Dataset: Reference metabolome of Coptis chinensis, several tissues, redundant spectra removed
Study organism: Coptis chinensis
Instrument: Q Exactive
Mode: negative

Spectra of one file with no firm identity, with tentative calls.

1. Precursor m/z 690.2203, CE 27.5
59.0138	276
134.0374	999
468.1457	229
Small ions: 59.0138 C2H3O2-. Ranked ion formulas (unconfirmed): C36H36NO13- 0.26.

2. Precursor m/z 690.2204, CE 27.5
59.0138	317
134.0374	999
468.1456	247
Small ions: 59.0138 C2H3O2-. Ranked ion formulas (unconfirmed): C36H36NO13- 0.49.

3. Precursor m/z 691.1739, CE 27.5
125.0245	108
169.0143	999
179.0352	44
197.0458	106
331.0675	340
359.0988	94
Best ion formula, uncertain: C28H35O20-. Confidence 0.84.
Assigned peaks: 125.0245 C6H5O3- | 169.0143 C7H5O5- | 179.0352 C9H7O4- | 197.0458 C9H9O5- | 331.0675 C13H15O10- | 359.0988 C15H19O10-

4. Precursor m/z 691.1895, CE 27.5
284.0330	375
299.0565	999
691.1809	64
Best ion formula, uncertain: C32H35O17-. Confidence 0.79.
Assigned peaks: 284.0330 C15H8O6-• | 299.0565 C16H11O6- | 691.1809 C32H35O17- (precursor)

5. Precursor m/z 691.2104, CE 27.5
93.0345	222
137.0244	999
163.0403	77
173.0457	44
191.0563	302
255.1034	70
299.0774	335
Best ion formula, uncertain: C29H39O19-. Confidence 0.81.
Assigned peaks: 93.0345 C6H5O- | 137.0244 C7H5O3- | 163.0403 C9H7O3- | 173.0457 C7H9O5- | 191.0563 C7H11O6- | 255.1034 C16H15O3- | 299.0774 C13H15O8-

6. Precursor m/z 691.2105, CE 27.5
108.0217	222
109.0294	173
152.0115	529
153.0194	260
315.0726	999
Best ion formula, uncertain: C29H39O19-. Confidence 0.51.
Assigned peaks: 108.0217 C6H4O2-• | 109.0294 C6H5O2- | 152.0115 C7H4O4-• | 153.0194 C7H5O4- | 315.0726 C13H15O9-

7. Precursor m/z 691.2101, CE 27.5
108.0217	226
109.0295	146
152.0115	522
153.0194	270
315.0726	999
Best ion formula, uncertain: C29H39O19-. Confidence 0.51.
Assigned peaks: 108.0217 C6H4O2-• | 109.0295 C6H5O2- | 152.0115 C7H4O4-• | 153.0194 C7H5O4- | 315.0726 C13H15O9-

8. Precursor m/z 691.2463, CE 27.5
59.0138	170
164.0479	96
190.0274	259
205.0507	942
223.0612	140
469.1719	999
Ion C30H43O18-, likely [M+CH3COO]- of C28H40O16; structure open. Confidence 0.89.
Assigned peaks: 59.0138 C2H3O2- | 190.0274 C10H6O4-• | 205.0507 C11H9O4- | 223.0612 C11H11O5- | 469.1719 C22H29O11-

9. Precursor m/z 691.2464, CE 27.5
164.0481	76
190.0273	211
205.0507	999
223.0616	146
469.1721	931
Ion C30H43O18-, likely [M+CH3COO]- of C28H40O16; structure open. Confidence 0.89.
Assigned peaks: 190.0273 C10H6O4-• | 205.0507 C11H9O4- | 223.0616 C11H11O5- | 469.1721 C22H29O11-

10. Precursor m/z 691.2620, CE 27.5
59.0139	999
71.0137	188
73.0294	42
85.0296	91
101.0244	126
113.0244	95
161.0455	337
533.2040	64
Best ion formula, uncertain: C34H43O15-. Confidence 0.81.
Assigned peaks: 59.0139 C2H3O2- | 71.0137 C3H3O2- | 73.0294 C3H5O2- | 85.0296 C4H5O2- | 101.0244 C4H5O3- | 113.0244 C5H5O3- | 161.0455 C6H9O5- | 533.2040 C27H33O11-

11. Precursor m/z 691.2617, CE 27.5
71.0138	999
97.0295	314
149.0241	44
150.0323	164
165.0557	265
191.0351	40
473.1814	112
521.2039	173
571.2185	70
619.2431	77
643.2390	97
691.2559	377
Best ion formula, uncertain: C34H43O15-. Confidence 0.51.
Assigned peaks: 71.0138 C3H3O2- | 97.0295 C5H5O2- | 149.0241 C8H5O3- | 150.0323 C8H6O3-• | 165.0557 C9H9O3- | 191.0351 C10H7O4- | 473.1814 C25H29O9- | 521.2039 C26H33O11- | 571.2185 C30H35O11- | 643.2390 C33H39O13- | 691.2559 C34H43O15- (precursor)

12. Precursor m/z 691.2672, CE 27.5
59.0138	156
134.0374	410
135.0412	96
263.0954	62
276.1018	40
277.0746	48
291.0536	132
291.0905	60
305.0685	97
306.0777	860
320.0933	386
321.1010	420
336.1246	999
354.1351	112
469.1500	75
Small ions: 59.0138 C2H3O2-. Ranked ion formulas (unconfirmed): C40H39N2O9- 0.09.

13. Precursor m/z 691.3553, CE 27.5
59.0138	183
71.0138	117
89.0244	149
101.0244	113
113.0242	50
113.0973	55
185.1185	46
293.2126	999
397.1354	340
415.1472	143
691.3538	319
Best ion formula, uncertain: C33H55O15-. Confidence 0.80.
Assigned peaks: 59.0138 C2H3O2- | 71.0138 C3H3O2- | 89.0244 C3H5O3- | 101.0244 C4H5O3- | 113.0242 C5H5O3- | 113.0973 C7H13O- | 185.1185 C10H17O3- | 293.2126 C18H29O3- | 397.1354 C15H25O12- | 415.1472 C15H27O13- | 691.3538 C33H55O15- (precursor)

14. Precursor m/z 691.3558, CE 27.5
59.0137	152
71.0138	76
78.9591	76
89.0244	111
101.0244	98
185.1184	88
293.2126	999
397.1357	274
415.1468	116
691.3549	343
Best ion formula, uncertain: C33H55O15-. Confidence 0.80.
Assigned peaks: 59.0137 C2H3O2- | 71.0138 C3H3O2- | 89.0244 C3H5O3- | 101.0244 C4H5O3- | 185.1184 C10H17O3- | 293.2126 C18H29O3- | 397.1357 C15H25O12- | 415.1468 C15H27O13- | 691.3549 C33H55O15- (precursor)

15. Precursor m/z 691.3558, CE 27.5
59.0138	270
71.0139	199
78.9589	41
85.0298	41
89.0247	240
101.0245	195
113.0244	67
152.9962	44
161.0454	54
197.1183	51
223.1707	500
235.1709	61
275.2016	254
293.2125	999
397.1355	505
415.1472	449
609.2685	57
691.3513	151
Best ion formula, uncertain: C33H55O15-. Confidence 0.80.
Assigned peaks: 59.0138 C2H3O2- | 71.0139 C3H3O2- | 85.0298 C4H5O2- | 89.0247 C3H5O3- | 101.0245 C4H5O3- | 113.0244 C5H5O3- | 161.0454 C6H9O5- | 197.1183 C11H17O3- | 223.1707 C14H23O2- | 235.1709 C15H23O2- | 275.2016 C18H27O2- | 293.2125 C18H29O3- | 397.1355 C15H25O12- | 415.1472 C15H27O13- | 691.3513 C33H55O15- (precursor)

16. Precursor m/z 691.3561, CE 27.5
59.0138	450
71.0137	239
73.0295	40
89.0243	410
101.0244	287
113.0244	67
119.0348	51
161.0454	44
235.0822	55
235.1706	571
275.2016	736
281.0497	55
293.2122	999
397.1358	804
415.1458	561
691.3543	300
Best ion formula, uncertain: C33H55O15-. Confidence 0.80.
Assigned peaks: 59.0138 C2H3O2- | 71.0137 C3H3O2- | 73.0295 C3H5O2- | 89.0243 C3H5O3- | 101.0244 C4H5O3- | 113.0244 C5H5O3- | 119.0348 C4H7O4- | 161.0454 C6H9O5- | 235.0822 C9H15O7- | 235.1706 C15H23O2- | 275.2016 C18H27O2- | 293.2122 C18H29O3- | 397.1358 C15H25O12- | 415.1458 C15H27O13- | 691.3543 C33H55O15- (precursor)

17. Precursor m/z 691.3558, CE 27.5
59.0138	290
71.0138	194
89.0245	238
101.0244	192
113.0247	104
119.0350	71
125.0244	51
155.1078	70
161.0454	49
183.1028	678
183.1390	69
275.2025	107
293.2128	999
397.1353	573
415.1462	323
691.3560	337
Best ion formula, uncertain: C33H55O15-. Confidence 0.80.
Assigned peaks: 59.0138 C2H3O2- | 71.0138 C3H3O2- | 89.0245 C3H5O3- | 101.0244 C4H5O3- | 113.0247 C5H5O3- | 119.0350 C4H7O4- | 125.0244 C6H5O3- | 155.1078 C9H15O2- | 161.0454 C6H9O5- | 183.1028 C10H15O3- | 183.1390 C11H19O2- | 275.2025 C18H27O2- | 293.2128 C18H29O3- | 397.1353 C15H25O12- | 415.1462 C15H27O13- | 691.3560 C33H55O15- (precursor)

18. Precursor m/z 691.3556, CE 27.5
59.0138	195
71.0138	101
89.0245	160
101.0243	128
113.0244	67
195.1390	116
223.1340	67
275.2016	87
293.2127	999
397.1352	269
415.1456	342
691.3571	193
Best ion formula, uncertain: C33H55O15-. Confidence 0.80.
Assigned peaks: 59.0138 C2H3O2- | 71.0138 C3H3O2- | 89.0245 C3H5O3- | 101.0243 C4H5O3- | 113.0244 C5H5O3- | 195.1390 C12H19O2- | 223.1340 C13H19O3- | 275.2016 C18H27O2- | 293.2127 C18H29O3- | 397.1352 C15H25O12- | 415.1456 C15H27O13- | 691.3571 C33H55O15- (precursor)

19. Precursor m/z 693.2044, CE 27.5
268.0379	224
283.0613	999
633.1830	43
Ion C32H37O17-, likely [M-H]- of C32H38O17; structure open. Confidence 0.80.
Assigned peaks: 268.0379 C15H8O5-• | 283.0613 C16H11O5- | 633.1830 C30H33O15-

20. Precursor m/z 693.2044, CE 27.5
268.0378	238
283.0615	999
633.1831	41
Ion C32H37O17-, likely [M-H]- of C32H38O17; structure open. Confidence 0.80.
Assigned peaks: 268.0378 C15H8O5-• | 283.0615 C16H11O5- | 633.1831 C30H33O15-

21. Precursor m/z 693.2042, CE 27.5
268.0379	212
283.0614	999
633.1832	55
Ion C32H37O17-, likely [M-H]- of C32H38O17; structure open. Confidence 0.80.
Assigned peaks: 268.0379 C15H8O5-• | 283.0614 C16H11O5- | 633.1832 C30H33O15-

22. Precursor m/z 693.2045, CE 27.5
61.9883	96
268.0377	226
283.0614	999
Ion C32H37O17-, likely [M-H]- of C32H38O17; structure open. Confidence 0.80.
Assigned peaks: 268.0377 C15H8O5-• | 283.0614 C16H11O5-

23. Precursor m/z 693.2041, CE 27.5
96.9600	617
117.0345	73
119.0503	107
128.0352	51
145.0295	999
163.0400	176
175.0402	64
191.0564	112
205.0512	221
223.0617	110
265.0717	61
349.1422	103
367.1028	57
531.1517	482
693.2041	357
Ion C32H37O17-, likely [M-H]- of C32H38O17; structure open. Confidence 0.83.
Assigned peaks: 117.0345 C8H5O- | 119.0503 C8H7O- | 145.0295 C9H5O2- | 163.0400 C9H7O3- | 175.0402 C10H7O3- | 191.0564 C7H11O6- | 205.0512 C11H9O4- | 223.0617 C11H11O5- | 265.0717 C13H13O6- | 367.1028 C17H19O9- | 531.1517 C26H27O12- | 693.2041 C32H37O17- (precursor)

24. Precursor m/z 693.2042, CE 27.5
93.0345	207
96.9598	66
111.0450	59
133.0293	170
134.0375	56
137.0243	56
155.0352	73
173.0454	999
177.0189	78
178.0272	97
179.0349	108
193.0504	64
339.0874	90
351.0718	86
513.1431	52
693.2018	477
Ion C32H37O17-, likely [M-H]- of C32H38O17; structure open. Likely class: Organooxygen compounds. Confidence 0.84.
Assigned peaks: 93.0345 C6H5O- | 111.0450 C6H7O2- | 133.0293 C8H5O2- | 137.0243 C7H5O3- | 155.0352 C7H7O4- | 173.0454 C7H9O5- | 177.0189 C9H5O4- | 179.0349 C9H7O4- | 193.0504 C10H9O4- | 339.0874 C19H15O6- | 351.0718 C16H15O9- | 693.2018 C32H37O17- (precursor)

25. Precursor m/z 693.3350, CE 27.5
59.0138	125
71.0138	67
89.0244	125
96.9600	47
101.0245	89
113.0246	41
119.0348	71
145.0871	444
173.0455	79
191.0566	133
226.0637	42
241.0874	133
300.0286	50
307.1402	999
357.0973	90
Ranked ion formulas (unconfirmed): C32H53O16- 0.79; C33H57O11S2- 0.11. If C32H53O16-: fragment formulas: 357.0973 C19H17O7-, 307.1402 C13H23O8-, 241.0874 C15H13O3-, 191.0566 C7H11O6-, 173.0455 C7H9O5-, 145.0871 C7H13O3-, 119.0348 C4H7O4-, 113.0246 C5H5O3-, 101.0245 C4H5O3-, 89.0244 C3H5O3-, 71.0138 C3H3O2-, 59.0138 C2H3O2-.
